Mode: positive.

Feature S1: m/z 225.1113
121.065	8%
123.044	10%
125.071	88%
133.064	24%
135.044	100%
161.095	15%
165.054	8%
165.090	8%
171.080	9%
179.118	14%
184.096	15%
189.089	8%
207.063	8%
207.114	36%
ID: Losses from the precursor: CH2O2 + H2O to 161.095. Likely formula C12H16O4 ([M+H]+, ion C12H17O4+). Retention 2.5 min.

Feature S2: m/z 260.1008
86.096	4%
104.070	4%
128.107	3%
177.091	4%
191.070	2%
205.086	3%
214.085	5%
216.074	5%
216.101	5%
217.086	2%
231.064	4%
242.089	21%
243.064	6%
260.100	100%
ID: Tentative composition C11H15N3NaO3+. This ion alone may not settle the call. Confidence 0.63. Retention 2.5 min.

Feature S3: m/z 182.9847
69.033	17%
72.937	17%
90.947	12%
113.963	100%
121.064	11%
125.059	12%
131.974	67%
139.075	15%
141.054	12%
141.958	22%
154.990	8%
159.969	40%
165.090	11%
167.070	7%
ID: Reads as iron adduct ion (FeC5H7N2O2+). This scan alone may not settle the call. Confidence 0.92. Retention 2.6 min.

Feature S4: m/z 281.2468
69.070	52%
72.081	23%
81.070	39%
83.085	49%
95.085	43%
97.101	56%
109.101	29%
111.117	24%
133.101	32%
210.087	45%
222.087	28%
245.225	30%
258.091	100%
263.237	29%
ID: Losses from the precursor: H2O to 263.237, 2 H2O to 245.225. By mass alone: 97.101 C7H13+, 95.085 C7H11+, 83.085 C6H11+, 81.070 C6H9+, 69.070 C5H9+. Retention 2.6 min.

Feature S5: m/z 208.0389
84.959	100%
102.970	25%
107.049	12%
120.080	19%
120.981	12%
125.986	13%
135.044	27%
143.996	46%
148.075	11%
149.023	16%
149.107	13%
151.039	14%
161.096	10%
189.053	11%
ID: Reads as calcium adduct ion (CaC7H10N3O2+). This scan alone may not settle the call. Confidence 0.79. Retention 2.6 min.

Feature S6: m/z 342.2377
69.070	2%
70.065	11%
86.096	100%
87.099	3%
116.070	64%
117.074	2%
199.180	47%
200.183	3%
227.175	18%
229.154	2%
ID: Tentatively Ile-Ile-Pro, CCC(C)C(N)C(=O)NC(C(=O)N1CCCC1C(=O)O)C(C)CC or a related isomer (C17H31N3O4, [M+H]+). Class: Carboxylic acids and derivatives. Confidence 0.53. Retention 2.6 min.
Candidates for C17H31N3O4 [M+H]+, with the chance of each: Ile-Ile-Pro, CCC(C)C(N)C(=O)NC(C(=O)N1CCCC1C(=O)O)C(C)CC 25% | Ile-Leu-Pro, CCC(C)C(N)C(=O)NC(CC(C)C)C(=O)N1CCCC1C(=O)O 8% | Leu-Ile-Pro, CCC(C)C(NC(=O)C(N)CC(C)C)C(=O)N1CCCC1C(=O)O 5% | Leu-Leu-Pro, CC(C)CC(N)C(=O)NC(CC(C)C)C(=O)N1CCCC1C(=O)O 5% | not listed 57%

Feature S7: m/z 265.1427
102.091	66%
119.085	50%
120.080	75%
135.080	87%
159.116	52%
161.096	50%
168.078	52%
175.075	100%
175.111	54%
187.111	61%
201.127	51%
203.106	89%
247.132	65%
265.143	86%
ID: Losses from the precursor: H2O to 247.132, CH2O2 + H2O to 201.127, C6H10O4 to 119.085. By mass alone: 159.116 C12H15+, 135.080 C9H11O+, 120.080 C8H10N+, 119.085 C9H11+, 102.091 C5H12NO+. Possible markers: 120.080 (phenylalanine immonium). Retention 2.6 min.

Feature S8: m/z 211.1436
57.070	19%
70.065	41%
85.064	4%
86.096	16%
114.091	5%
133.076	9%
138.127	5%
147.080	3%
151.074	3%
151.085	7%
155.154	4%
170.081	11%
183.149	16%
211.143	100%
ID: Losses from the precursor: CO to 183.149. Tentatively Cyclo(proline-leucine), CC(C)CC1NC(=O)C2CCCN2C1=O or a related isomer (C11H18N2O2, [M+H]+). Class: Carboxylic acids and derivatives. Confidence 0.63. Retention 2.6 min.
Candidates for C11H18N2O2 [M+H]+, with the chance of each: Cyclo(proline-leucine), CC(C)CC1NC(=O)C2CCCN2C1=O 63% | not listed 37%

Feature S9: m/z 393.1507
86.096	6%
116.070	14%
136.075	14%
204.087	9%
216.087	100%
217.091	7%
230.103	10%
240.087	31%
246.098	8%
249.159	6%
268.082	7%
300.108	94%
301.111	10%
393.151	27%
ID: Tentatively COC(=O)NC(C(=O)OC)C(O)Cc1c(C)nc2n(C)c3nc[nH]c3c(=O)n12 (C16H20N6O6, [M+H]+). Class: Carboxylic acids and derivatives. Confidence 0.66. Retention 2.7 min.
Candidates for C16H20N6O6 [M+H]+, with the chance of each: COC(=O)NC(C(=O)OC)C(O)Cc1c(C)nc2n(C)c3nc[nH]c3c(=O)n12 66% | COC(=O)NC(CC(O)c1c(C)nc2n(C)c3nc[nH]c3c(=O)n12)C(=O)OC (in silico) 3% | not listed 31%

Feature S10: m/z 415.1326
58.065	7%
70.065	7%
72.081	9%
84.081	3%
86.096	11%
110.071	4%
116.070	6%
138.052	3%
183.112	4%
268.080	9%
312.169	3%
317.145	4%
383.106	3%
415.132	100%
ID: Losses from the precursor: CH4O to 383.106. Tentatively COC(=O)NC(C(=O)OC)C(O)Cc1c(C)nc2n(C)c3nc[nH]c3c(=O)n12 (C16H20N6O6, [M+Na]+). This ion alone may not settle the call. Confidence 0.61. Retention 2.7 min.

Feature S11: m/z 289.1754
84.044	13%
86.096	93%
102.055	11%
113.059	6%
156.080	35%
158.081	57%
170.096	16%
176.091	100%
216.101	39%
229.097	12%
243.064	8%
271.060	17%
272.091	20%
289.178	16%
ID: Losses from the precursor: C8H13NO5 to 86.096. Tentative composition C13H25N2O5+. Class: Carboxylic acids and derivatives. Confidence 0.59. Retention 2.7 min.

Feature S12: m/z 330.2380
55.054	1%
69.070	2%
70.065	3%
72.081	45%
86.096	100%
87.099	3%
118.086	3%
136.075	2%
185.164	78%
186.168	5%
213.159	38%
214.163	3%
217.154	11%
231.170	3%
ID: Likely formula C16H31N3O4 ([M+H]+, ion C16H32N3O4+). Class: Polypeptides. Confidence 1.00. Retention 2.7 min.
Candidates for C16H31N3O4 [M+H]+, with the chance of each: Leu-Val-Val, CC(C)CC(N)C(=O)NC(C(=O)NC(C(=O)O)C(C)C)C(C)C 11% | Ile-Val-Val, CCC(C)C(N)C(=O)NC(C(=O)NC(C(=O)O)C(C)C)C(C)C 5% | Val-Ile-Val, CCC(C)C(NC(=O)C(N)C(C)C)C(=O)NC(C(=O)O)C(C)C 5% | Val-Leu-Val, CC(C)CC(NC(=O)C(N)C(C)C)C(=O)NC(C(=O)O)C(C)C 3% | not listed 76%

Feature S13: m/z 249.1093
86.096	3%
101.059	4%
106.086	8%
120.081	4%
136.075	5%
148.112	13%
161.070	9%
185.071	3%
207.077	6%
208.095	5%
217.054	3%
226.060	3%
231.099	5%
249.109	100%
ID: Losses from the precursor: H2O to 231.099. By mass alone: 120.081 C8H10N+, 106.086 C4H12NO2+, 101.059 C5H9O2+, 86.096 C5H12N+. Possible markers: 120.081 (phenylalanine immonium), 86.096 (leucine or isoleucine immonium). Retention 2.7 min.

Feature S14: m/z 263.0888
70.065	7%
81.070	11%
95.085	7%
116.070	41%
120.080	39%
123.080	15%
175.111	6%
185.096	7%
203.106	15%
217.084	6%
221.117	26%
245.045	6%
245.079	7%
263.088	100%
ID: Losses from the precursor: H2O to 245.079, CH2O2 to 217.084. By mass alone: 123.080 C8H11O+, 120.080 C8H10N+, 116.070 C5H10NO2+, 81.070 C6H9+, 70.065 C4H8N+. Possible markers: 120.080 (phenylalanine immonium), 70.065 (proline immonium). Retention 2.7 min.

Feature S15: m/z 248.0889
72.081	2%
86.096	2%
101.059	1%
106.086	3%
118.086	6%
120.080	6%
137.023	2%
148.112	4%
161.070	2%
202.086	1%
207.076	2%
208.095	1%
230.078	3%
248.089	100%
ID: Losses from the precursor: H2O to 230.078. Tentative composition C11H15NNaO4+. Confidence 0.59. Retention 2.7 min.

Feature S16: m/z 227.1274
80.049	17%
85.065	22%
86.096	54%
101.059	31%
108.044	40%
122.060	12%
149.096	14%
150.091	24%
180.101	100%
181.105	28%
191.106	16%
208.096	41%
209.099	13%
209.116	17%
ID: Losses from the precursor: H2O to 209.116, 2 H2O to 191.106. By mass alone: 150.091 C9H12NO+, 101.059 C5H9O2+, 86.096 C5H12N+, 85.065 C5H9O+, 80.049 C5H6N+. Possible markers: 86.096 (leucine or isoleucine immonium). Retention 2.7 min.

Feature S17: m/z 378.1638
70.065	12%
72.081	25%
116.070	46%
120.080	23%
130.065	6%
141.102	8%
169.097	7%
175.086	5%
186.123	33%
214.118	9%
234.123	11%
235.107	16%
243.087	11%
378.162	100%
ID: Losses from the precursor: C8H13NO5 to 175.086. By mass alone: 141.102 C7H13N2O+, 120.080 C8H10N+, 116.070 C5H10NO2+, 72.081 C4H10N+, 70.065 C4H8N+. Possible markers: 120.080 (phenylalanine immonium), 70.065 (proline immonium). Candidate ion formulas, none certain: C18H24N3O6+, score 0.19. Retention 2.8 min.

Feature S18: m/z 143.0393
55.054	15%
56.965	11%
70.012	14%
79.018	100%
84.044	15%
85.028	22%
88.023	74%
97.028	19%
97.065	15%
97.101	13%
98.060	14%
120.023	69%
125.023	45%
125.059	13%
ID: By mass alone: 98.060 C5H8NO+, 97.065 C6H9O+, 84.044 C4H6NO+. Possible markers: 84.044 (glutamate or glutamine fragment). Retention 2.8 min.

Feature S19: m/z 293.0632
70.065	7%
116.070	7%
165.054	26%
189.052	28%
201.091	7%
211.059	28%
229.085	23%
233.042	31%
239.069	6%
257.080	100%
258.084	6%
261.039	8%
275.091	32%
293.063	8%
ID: Losses from the precursor: C2H4O2 to 233.042. Tentative composition C12H14NaO7+. Retention 2.8 min.

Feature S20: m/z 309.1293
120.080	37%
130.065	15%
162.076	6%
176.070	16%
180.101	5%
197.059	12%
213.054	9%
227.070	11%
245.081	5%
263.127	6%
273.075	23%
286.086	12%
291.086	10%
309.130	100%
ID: Likely metal adduct ion. Confidence 0.57. Retention 2.8 min.

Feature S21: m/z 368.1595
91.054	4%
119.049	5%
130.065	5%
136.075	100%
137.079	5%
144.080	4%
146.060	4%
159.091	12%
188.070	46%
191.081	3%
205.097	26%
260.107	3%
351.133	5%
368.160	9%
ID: [M+H]+ of C20H21N3O4; probably YW dipeptide, NC(Cc1ccc(O)cc1)C(=O)NC(Cc1c[nH]c2ccccc12)C(=O)O or a near isomer. Class: Carboxylic acids and derivatives. Confidence 0.75. Retention 2.8 min.
Candidates for C20H21N3O4 [M+H]+, with the chance of each: YW dipeptide, NC(Cc1ccc(O)cc1)C(=O)NC(Cc1c[nH]c2ccccc12)C(=O)O 75% | not listed 25%

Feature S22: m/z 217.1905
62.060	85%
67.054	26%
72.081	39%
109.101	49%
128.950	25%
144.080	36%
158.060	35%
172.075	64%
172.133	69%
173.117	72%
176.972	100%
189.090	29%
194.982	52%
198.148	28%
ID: Losses from the precursor: C2H7N to 172.133. By mass alone: 172.133 C9H18NO2+, 109.101 C8H13+, 72.081 C4H10N+, 62.060 C2H8NO+. Retention 2.8 min.

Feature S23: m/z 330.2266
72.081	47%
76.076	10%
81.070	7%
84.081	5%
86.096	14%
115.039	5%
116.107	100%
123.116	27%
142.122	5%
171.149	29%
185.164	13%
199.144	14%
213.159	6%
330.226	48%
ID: Tentative composition C17H32NO5+. This scan alone may not settle the call. Confidence 0.81. Retention 2.8 min.

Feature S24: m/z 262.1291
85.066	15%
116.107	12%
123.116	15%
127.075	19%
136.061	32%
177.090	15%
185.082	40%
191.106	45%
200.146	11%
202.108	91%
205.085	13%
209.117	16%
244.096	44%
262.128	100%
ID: Losses from the precursor: C2H4O2 to 202.108. Likely formula C12H15N5O2 ([M+H]+, ion C12H16N5O2+). Confidence 0.75. Retention 2.8 min.
Candidates for C12H15N5O2 [M+H]+, with the chance of each: CC(=O)OCC(C)=CCNc1ncnc2nc[nH]c12 27% | [(E)-5-(6-imino-7H-purin-1-yl)pent-3-enyl] acetate, CC(=O)OCCC=CCn1cnc2nc[nH]c2c1=N 3% | not listed 70%

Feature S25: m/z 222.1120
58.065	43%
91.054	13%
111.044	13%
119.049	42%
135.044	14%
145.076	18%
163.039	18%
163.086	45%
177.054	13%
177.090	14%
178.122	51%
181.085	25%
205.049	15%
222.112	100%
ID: Losses from the precursor: CO2 to 178.122, CH3NO to 177.090, C2H7N to 177.054, C3H9N to 163.039. Tentative composition C12H16NO3+. Confidence 0.88. Retention 2.8 min.

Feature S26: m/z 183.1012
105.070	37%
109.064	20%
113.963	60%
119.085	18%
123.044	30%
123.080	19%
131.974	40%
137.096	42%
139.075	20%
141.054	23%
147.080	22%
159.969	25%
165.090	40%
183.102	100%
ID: Losses from the precursor: H2O to 165.090, 2 H2O to 147.080, C3H6 to 141.054, CH2O2 to 137.096. Likely formula C10H14O3 ([M+H]+, ion C10H15O3+). Confidence 0.78. Retention 2.9 min.
Candidates for C10H14O3 [M+H]+, with the chance of each: Ramulosin, CC1CC2CCCC(O)=C2C(=O)O1 10% | not listed 90%

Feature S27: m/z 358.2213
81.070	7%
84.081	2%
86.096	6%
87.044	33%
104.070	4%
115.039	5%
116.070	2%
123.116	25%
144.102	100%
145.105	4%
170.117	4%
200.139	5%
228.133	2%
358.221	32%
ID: Likely formula C18H31NO6 ([M+H]+, ion C18H32NO6+). Confidence 0.71. Retention 2.9 min.

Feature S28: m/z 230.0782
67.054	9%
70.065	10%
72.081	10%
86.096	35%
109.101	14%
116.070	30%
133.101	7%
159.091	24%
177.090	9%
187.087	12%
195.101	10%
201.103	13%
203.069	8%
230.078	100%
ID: Likely formula C11H13NO3 ([M+Na]+, ion C11H13NNaO3+). This ion alone may not settle the call. Confidence 0.71. Retention 2.9 min.

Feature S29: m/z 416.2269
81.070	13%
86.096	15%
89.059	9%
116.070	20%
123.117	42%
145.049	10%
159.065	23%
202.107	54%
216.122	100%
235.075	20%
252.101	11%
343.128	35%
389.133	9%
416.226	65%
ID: Likely formula C20H33NO8 ([M+H]+, ion C20H34NO8+). This scan alone may not settle the call. Confidence 0.88. Retention 2.9 min.

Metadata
Source: Alternaria
Instrument: Q Exactive
Preparation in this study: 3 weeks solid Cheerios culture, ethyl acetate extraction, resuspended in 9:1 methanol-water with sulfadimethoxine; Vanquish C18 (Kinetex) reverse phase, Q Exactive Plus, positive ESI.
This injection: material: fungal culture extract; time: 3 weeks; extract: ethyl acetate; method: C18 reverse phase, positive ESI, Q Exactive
Study: Chemical and Genetic Fungal Diversity
